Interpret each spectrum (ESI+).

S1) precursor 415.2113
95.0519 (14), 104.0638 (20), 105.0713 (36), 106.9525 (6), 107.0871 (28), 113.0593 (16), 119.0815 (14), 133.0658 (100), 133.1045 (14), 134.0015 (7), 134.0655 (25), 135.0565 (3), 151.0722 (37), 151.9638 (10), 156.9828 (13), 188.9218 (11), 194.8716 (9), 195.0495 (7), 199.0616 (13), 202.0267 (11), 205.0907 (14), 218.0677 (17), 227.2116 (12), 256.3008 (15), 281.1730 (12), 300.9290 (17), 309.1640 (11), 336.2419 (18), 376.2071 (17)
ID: Tentative composition C24H31O6+. Some main peaks are unassigned, so the spectrum may be mixed. tR 5.8 min.

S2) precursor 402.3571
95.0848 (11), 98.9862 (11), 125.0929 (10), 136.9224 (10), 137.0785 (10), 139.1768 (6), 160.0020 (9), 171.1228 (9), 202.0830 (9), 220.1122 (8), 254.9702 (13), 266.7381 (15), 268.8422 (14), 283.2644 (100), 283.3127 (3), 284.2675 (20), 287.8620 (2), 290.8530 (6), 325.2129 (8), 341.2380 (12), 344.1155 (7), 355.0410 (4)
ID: Tentative composition C23H48NO4+. This scan alone may not settle the call. Estimated probability 0.69. tR 5.9 min.
Annotated peaks: 283.2644: C18H35O2+ loss of C5H13NO2; 95.0848: C7H11+

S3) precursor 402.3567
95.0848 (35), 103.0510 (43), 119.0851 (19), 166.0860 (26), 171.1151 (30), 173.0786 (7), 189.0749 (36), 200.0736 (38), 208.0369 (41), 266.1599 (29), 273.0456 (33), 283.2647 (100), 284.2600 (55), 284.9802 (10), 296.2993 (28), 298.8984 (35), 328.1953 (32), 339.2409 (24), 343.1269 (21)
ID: Tentative composition C23H48NO4+. This scan alone may not settle the call. Some main peaks are unassigned, so the spectrum may be mixed. tR 5.9 min.

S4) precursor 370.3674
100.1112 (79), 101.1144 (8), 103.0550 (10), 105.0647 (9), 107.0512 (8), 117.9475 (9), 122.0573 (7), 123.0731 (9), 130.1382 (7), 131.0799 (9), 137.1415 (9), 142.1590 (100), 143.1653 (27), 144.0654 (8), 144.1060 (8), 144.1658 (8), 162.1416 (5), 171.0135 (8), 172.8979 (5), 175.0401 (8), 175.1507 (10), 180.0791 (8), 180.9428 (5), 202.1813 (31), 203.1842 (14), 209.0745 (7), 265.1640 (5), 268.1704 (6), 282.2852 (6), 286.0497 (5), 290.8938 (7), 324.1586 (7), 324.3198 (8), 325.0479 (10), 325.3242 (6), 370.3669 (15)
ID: Tentative composition C23H48NO2+. Estimated probability 0.80. tR 6.1 min.
Annotated peaks: 370.3669: C23H48NO2+ (precursor); 202.1813: C11H24NO2+ loss of C12H24; 142.1590: C9H20N+; 100.1112: C6H14N+

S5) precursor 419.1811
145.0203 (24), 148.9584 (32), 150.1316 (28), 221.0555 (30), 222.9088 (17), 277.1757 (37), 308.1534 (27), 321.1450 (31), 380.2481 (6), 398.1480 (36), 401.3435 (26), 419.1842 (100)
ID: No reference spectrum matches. Candidate ion formulas, none certain: C22H28FN2O3S+ (70% of fragment height). If right, neutral C22H27FN2O3S, [M+H]+. tR 6.2 min.

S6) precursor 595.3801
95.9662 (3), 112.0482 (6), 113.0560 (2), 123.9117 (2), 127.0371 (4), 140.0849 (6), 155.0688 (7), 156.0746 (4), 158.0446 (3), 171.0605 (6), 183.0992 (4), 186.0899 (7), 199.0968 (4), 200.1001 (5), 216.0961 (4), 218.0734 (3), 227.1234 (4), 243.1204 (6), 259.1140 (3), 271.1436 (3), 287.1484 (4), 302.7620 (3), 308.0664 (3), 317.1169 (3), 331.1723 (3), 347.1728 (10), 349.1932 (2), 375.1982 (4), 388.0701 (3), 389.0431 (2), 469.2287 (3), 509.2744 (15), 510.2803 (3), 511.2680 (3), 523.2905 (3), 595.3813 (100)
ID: Tentative composition C33H55O9+. Estimated probability 0.58. tR 6.3 min.
Annotated peaks: 595.3813: C33H55O9+ (precursor); 523.2905: C28H43O9+ loss of C5H12; 509.2744: C27H41O9+ loss of C6H14; 375.1982: C18H31O8+; 347.1728: C16H27O8+; 331.1723: C16H27O7+; 317.1169: C21H17O3+; 287.1484: C14H23O6+; 259.1140: C19H15O+; 243.1204: C19H15+; 199.0968: C10H15O4+; 155.0688: C8H11O3+

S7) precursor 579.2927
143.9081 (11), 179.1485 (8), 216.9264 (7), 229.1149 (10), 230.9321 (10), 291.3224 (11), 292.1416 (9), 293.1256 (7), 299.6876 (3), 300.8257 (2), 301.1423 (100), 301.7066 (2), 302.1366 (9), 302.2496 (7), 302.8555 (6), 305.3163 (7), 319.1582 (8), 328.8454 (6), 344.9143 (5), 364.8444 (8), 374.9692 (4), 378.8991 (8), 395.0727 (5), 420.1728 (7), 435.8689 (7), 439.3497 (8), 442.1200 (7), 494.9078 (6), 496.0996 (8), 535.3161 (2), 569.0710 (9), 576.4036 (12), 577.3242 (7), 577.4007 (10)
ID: Tentative composition C32H44NaO8+. This scan alone may not settle the call. Estimated probability 0.89. tR 6.3 min.
Annotated peaks: 395.0727: C19H16NaO8+ loss of C13H28; 319.1582: C18H23O5+; 293.1256: C12H21O8+

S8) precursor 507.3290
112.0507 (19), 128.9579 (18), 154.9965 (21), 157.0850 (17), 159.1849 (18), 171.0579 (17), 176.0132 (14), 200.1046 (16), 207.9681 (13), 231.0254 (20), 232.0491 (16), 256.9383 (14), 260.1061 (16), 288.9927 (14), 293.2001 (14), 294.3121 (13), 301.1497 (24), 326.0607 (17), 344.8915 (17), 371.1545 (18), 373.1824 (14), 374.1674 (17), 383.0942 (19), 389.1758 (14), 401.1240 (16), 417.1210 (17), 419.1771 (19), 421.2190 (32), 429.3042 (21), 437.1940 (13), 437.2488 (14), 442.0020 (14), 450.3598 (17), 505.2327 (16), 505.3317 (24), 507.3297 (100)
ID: Tentative composition C29H47O7+. This scan alone may not settle the call. Some main peaks are unassigned, so the spectrum may be mixed. tR 6.4 min.

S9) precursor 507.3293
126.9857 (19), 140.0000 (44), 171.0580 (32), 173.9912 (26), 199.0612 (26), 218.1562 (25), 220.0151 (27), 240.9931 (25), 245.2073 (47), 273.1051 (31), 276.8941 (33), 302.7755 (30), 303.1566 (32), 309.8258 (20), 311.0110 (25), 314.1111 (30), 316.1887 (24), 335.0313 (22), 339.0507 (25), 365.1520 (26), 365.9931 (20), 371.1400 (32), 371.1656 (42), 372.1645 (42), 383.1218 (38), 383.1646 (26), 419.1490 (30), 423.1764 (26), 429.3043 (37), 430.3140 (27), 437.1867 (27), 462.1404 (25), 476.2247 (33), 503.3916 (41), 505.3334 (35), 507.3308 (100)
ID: Tentative composition C29H47O7+. This scan alone may not settle the call. Some main peaks are unassigned, so the spectrum may be mixed. tR 6.4 min.

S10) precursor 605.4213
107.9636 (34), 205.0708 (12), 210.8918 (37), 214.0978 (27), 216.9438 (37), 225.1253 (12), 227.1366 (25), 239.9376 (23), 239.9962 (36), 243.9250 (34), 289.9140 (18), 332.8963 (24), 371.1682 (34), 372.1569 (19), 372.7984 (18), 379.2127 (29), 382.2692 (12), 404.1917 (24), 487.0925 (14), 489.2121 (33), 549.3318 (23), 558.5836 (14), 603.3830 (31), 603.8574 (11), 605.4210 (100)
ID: Tentative composition C30H62NaO10+. This ion alone may not settle the call. Some main peaks are unassigned, so the spectrum may be mixed. tR 6.5 min.

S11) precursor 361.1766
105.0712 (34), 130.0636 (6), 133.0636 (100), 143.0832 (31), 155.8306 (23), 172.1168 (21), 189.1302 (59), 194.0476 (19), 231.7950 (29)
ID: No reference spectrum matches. Candidate ion formulas, none certain: C19H25N2O5+ (71% of fragment height). tR 6.7 min.

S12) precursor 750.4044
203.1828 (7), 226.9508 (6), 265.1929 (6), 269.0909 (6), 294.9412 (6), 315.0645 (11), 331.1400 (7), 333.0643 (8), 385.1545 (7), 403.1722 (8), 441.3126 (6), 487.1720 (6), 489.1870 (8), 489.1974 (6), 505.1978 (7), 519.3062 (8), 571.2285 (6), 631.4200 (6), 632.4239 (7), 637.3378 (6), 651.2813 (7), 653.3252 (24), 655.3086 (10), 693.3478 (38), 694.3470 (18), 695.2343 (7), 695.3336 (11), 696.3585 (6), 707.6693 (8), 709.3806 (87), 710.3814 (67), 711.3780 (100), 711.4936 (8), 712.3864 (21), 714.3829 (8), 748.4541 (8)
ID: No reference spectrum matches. Candidate ion formulas, none certain: C39H60NO13+ (83% of fragment height). Losses from the precursor: C4H8 to 694.3470. tR 7.0 min.

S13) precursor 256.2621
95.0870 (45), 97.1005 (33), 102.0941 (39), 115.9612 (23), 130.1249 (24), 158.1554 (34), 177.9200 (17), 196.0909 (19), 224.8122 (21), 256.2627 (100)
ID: Likely formula C16H33NO ([M+H]+, ion C16H34NO+). tR 7.0 min.

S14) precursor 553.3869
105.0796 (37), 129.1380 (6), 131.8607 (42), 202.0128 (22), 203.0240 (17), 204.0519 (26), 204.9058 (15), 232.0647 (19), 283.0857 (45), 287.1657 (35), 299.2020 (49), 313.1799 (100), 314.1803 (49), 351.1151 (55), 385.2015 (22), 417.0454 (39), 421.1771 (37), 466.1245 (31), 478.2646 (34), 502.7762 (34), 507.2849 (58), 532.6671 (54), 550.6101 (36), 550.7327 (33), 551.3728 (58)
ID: Tentative composition C33H54NaO5+. This ion alone may not settle the call. Some main peaks are unassigned, so the spectrum may be mixed. tR 7.1 min.

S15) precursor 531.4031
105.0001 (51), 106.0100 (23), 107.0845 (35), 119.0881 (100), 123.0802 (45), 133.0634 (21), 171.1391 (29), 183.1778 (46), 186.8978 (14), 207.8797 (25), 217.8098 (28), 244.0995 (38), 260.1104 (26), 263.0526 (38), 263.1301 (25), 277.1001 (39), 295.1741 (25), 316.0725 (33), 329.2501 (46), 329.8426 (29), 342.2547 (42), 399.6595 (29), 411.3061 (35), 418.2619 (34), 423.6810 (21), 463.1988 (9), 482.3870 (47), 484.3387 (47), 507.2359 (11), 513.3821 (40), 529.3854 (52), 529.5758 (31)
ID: Tentative composition C33H55O5+. Some main peaks are unassigned, so the spectrum may be mixed. tR 7.1 min.

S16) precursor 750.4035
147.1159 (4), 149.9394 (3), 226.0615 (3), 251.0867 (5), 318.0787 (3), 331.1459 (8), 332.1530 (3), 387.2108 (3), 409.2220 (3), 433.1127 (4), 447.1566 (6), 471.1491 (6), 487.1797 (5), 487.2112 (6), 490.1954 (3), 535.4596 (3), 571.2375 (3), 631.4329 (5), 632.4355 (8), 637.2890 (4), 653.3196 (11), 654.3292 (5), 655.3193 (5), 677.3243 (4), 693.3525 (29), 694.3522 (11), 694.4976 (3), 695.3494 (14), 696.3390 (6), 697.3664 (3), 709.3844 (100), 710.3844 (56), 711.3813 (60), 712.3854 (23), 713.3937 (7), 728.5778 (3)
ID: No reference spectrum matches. Candidate ion formulas, none certain: C39H60NO13+ (94% of fragment height). tR 7.2 min.

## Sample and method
MS platform: maXis
Method: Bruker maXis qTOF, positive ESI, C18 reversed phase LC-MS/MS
Material: natural product library compound MLS001146619
Run type: standard
Project: NIH Natural Products Library
Repository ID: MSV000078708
